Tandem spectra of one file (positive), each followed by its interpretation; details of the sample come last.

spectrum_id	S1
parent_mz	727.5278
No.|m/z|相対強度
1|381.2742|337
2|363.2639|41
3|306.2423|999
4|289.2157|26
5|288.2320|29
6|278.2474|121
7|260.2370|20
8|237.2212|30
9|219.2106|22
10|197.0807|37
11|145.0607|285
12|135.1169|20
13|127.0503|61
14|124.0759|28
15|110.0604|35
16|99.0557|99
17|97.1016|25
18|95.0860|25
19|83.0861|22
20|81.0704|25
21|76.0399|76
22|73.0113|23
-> By mass alone: 145.0607 C5H9N2O3+, 127.0503 C5H7N2O2+, 99.0557 C4H7N2O+, 76.0399 C2H6NO2+. No confident formula. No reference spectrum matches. tR 1226 s.

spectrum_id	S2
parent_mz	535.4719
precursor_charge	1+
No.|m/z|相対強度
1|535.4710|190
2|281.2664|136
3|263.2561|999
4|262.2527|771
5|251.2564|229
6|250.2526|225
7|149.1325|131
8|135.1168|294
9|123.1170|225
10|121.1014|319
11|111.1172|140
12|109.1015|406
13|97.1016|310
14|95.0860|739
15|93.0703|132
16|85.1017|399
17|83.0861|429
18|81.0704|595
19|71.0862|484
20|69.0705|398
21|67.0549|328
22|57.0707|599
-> By mass alone: 149.1325 C11H17+, 135.1168 C10H15+, 123.1170 C9H15+, 121.1014 C9H13+, 111.1172 C8H15+, 109.1015 C8H13+, 97.1016 C7H13+, 95.0860 C7H11+, 93.0703 C7H9+, 85.1017 C6H13+, 83.0861 C6H11+, 81.0704 C6H9+, 71.0862 C5H11+, 69.0705 C5H9+, 67.0549 C5H7+. No confident formula. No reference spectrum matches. tR 1226 s.

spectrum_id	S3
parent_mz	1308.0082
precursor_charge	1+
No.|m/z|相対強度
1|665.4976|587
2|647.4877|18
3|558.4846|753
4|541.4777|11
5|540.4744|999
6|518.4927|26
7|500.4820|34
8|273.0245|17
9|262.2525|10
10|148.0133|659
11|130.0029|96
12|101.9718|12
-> Tentative composition C72H142N4NaO10P2+. Another ion of the same compound would help confirm this. Much of the strong signal is not assigned to this ion. tR 1226 s.

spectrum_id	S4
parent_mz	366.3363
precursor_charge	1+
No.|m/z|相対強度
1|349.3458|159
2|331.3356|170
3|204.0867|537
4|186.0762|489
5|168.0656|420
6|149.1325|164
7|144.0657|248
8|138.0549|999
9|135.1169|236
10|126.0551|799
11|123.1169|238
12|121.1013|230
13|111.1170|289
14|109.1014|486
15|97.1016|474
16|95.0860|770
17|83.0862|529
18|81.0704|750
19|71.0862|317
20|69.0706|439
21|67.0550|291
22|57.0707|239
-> Tentative composition C23H44NO2+. (p = 0.70). tR 1229 s.
Assigned peaks: 57.0707 = C4H9+; 67.0550 = C5H7+; 69.0706 = C5H9+; 71.0862 = C5H11+; 81.0704 = C6H9+; 83.0862 = C6H11+; 95.0860 = C7H11+; 97.1016 = C7H13+; 109.1014 = C8H13+; 111.1170 = C8H15+; 121.1013 = C9H13+; 123.1169 = C9H15+; 135.1169 = C10H15+; 149.1325 = C11H17+

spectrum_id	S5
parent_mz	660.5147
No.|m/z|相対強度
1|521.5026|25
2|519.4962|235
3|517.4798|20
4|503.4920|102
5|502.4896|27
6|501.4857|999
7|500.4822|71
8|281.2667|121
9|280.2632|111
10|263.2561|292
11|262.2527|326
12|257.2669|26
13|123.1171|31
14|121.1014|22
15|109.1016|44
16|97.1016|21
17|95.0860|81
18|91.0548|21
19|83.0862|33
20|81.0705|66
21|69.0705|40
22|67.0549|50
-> Neutral losses: C2H8NO4P to 519.4962. By mass alone: 95.0860 C7H11+, 81.0705 C6H9+. No confident formula. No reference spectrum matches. tR 1229 s.

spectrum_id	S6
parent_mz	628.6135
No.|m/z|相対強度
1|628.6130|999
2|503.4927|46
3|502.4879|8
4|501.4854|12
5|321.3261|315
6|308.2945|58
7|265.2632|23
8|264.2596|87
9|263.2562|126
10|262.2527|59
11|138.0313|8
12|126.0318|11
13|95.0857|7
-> Tentative composition C41H78N3O+. tR 1229 s.

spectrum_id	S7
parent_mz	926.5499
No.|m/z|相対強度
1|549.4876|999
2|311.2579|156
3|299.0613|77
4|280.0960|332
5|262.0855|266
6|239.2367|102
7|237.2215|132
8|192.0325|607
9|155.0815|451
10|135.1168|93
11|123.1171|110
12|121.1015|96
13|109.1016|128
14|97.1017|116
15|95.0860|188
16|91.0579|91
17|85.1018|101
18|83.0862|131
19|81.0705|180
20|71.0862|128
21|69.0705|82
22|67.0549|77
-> By mass alone: 135.1168 C10H15+, 123.1171 C9H15+, 121.1015 C9H13+, 109.1016 C8H13+, 97.1017 C7H13+, 95.0860 C7H11+, 85.1018 C6H13+, 83.0862 C6H11+, 81.0705 C6H9+, 71.0862 C5H11+, 69.0705 C5H9+, 67.0549 C5H7+. No confident formula. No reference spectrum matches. tR 1230 s.

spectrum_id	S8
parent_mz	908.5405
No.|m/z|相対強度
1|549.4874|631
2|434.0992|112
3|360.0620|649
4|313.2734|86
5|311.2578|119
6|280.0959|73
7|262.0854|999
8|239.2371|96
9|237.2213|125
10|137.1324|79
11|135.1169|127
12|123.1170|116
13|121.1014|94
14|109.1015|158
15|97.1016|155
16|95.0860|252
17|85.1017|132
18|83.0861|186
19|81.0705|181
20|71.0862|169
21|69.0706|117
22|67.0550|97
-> By mass alone: 137.1324 C10H17+, 135.1169 C10H15+, 123.1170 C9H15+, 121.1014 C9H13+, 109.1015 C8H13+, 97.1016 C7H13+, 95.0860 C7H11+, 85.1017 C6H13+, 83.0861 C6H11+, 81.0705 C6H9+, 71.0862 C5H11+, 69.0706 C5H9+, 67.0550 C5H7+. No confident formula. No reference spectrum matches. tR 1233 s.

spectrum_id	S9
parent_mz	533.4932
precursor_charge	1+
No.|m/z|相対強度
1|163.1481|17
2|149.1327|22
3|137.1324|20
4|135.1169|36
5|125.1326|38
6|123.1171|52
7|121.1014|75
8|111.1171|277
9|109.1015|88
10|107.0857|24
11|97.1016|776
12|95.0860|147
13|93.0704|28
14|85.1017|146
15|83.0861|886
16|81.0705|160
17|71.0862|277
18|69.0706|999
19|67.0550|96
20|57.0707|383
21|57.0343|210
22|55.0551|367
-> Candidate ion formulas, none certain: C35H65O3+ (81% of fragment height). If right, neutral C35H64O3, [M+H]+. Under C35H65O3+: assigned ions: 123.1171 C9H15+, 121.1014 C9H13+, 111.1171 C8H15+, 109.1015 C8H13+, 97.1016 C7H13+, 95.0860 C7H11+, 85.1017 C6H13+, 83.0861 C6H11+, 81.0705 C6H9+, 71.0862 C5H11+, 69.0706 C5H9+, 67.0550 C5H7+, 57.0707 C4H9+, 57.0343 C3H5O+, 55.0551 C4H7+. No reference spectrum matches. tR 1239 s.

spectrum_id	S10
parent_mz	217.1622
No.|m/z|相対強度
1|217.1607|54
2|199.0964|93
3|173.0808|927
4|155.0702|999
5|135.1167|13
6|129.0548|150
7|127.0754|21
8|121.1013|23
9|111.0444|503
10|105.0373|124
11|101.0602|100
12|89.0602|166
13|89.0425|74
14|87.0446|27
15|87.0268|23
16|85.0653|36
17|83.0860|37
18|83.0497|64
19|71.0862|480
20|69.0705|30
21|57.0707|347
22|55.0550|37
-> By mass alone: 71.0862 C5H11+. No confident formula. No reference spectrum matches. tR 1242 s.

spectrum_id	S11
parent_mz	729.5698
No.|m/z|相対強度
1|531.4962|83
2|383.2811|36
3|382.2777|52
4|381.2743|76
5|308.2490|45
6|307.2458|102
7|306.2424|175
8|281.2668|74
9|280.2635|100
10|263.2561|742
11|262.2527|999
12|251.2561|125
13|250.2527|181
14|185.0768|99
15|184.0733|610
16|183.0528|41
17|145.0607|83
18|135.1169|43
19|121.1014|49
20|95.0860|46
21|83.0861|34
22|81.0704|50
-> By mass alone: 145.0607 C5H9N2O3+, 81.0704 C6H9+. No confident formula. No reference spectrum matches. tR 1242 s.

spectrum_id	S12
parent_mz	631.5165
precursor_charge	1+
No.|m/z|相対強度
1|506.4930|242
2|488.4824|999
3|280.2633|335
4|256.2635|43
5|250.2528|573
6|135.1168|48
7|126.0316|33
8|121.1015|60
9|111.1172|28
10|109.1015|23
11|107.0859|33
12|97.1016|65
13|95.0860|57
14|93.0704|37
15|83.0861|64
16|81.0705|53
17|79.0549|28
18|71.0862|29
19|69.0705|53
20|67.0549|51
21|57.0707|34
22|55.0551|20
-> By mass alone: 121.1015 C9H13+, 97.1016 C7H13+, 95.0860 C7H11+, 83.0861 C6H11+, 81.0705 C6H9+, 69.0705 C5H9+, 67.0549 C5H7+. No confident formula. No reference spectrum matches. tR 1243 s.

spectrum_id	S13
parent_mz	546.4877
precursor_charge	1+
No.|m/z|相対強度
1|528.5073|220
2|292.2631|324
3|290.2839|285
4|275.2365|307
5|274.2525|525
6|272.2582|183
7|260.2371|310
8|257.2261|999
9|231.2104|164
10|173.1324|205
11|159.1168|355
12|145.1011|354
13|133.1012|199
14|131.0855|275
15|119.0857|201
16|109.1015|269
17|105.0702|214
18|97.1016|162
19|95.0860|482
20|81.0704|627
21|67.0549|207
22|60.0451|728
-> Ion formula C35H64NO3+; adduct and structure open. (p = 0.97). tR 1246 s.
Assigned peaks: 60.0451 = C2H6NO+; 67.0549 = C5H7+; 81.0704 = C6H9+; 95.0860 = C7H11+; 97.1016 = C7H13+; 105.0702 = C8H9+; 109.1015 = C8H13+; 119.0857 = C9H11+; 131.0855 = C10H11+; 133.1012 = C10H13+; 145.1011 = C11H13+; 159.1168 = C12H15+; 173.1324 = C13H17+; 260.2371 = C18H30N+; 272.2582 = C16H34NO2+

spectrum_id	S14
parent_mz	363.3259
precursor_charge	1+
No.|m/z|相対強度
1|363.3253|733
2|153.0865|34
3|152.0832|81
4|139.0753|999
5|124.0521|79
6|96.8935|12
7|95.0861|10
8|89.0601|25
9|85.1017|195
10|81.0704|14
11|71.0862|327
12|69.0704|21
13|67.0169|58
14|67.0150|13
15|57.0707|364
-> Tentatively 4-hexadecyl-1,2-dimethoxybenzene, CCCCCCCCCCCCCCCCc1ccc(OC)c(OC)c1 or a related isomer (C24H42O2, [M+H]+). (p = 0.51). tR 1246 s.
Possible structures for C24H42O2 [M+H]+ (probability): 4-hexadecyl-1,2-dimethoxybenzene, CCCCCCCCCCCCCCCCc1ccc(OC)c(OC)c1: 0.51; something else: 0.49
Assigned peaks: 57.0707 = C4H9+; 71.0862 = C5H11+; 85.1017 = C6H13+; 139.0753 = C8H11O2+; 363.3253 = precursor

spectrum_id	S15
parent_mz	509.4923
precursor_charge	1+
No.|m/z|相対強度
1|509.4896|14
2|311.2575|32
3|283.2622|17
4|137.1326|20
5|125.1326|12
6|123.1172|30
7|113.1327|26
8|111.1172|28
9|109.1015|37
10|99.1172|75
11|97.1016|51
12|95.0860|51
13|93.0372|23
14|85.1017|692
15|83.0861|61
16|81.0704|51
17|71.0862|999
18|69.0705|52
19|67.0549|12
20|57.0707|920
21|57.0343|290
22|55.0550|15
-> Tentative composition C33H65O3+. (p = 0.80). tR 1249 s.
Assigned peaks: 57.0343 = C3H5O+; 57.0707 = C4H9+; 69.0705 = C5H9+; 71.0862 = C5H11+; 81.0704 = C6H9+; 83.0861 = C6H11+; 85.1017 = C6H13+; 95.0860 = C7H11+; 97.1016 = C7H13+; 99.1172 = C7H15+; 509.4896 = precursor

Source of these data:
Organism listed for the study: Bathymodiolus antarcticus|1684310
Mass spectrometer: Q Exactive
Preparation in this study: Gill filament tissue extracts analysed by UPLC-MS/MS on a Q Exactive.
Sample: material: gill filament
Project: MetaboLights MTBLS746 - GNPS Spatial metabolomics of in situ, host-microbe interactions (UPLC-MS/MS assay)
